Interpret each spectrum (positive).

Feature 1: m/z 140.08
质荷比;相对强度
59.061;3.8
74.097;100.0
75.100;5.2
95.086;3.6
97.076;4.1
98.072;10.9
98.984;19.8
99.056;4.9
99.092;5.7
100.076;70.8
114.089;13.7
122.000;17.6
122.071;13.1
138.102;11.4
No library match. Formula: undetermined. Small ions: 122.071 C6H8N3+, 98.072 C4H8N3+. It comes off at 1284 s.

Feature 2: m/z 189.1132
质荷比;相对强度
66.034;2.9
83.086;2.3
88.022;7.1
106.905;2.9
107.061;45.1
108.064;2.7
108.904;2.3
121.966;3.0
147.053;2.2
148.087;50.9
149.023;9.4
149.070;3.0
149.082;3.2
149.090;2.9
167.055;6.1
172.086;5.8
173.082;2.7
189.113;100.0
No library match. Formula: undetermined. Small ions: 148.087 C8H10N3+, 107.061 C6H7N2+, 66.034 C4H4N+. It comes off at 1285 s.

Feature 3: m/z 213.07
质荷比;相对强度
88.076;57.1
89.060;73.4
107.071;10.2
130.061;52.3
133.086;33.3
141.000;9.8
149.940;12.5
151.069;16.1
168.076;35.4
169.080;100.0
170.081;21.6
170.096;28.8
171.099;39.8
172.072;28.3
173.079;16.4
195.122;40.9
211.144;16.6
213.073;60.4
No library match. Formula: undetermined. Small ions: 88.076 C4H10NO+. It comes off at 1283 s.

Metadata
Sample origin: Nostoc punctiforme
MS platform: Q Exactive
Preparation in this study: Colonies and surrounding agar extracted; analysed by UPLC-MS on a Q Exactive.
Study design: Nostoc punctiforme wild type and a pks2 knockout mutant were grown on nitrogen-replete (BG11) and nitrogen-free (BG110) agar. Colonies and surrounding agar were extracted to compare metabolite profiles between mutant and wild type.
Sample metadata: extract: colony and surrounding agar; strain: ATCC 29133 (PCC 73102); medium: BG110 agar (no nitrogen); genotype: wild type
Dataset: Nostoc punctiforme ATCC 29133
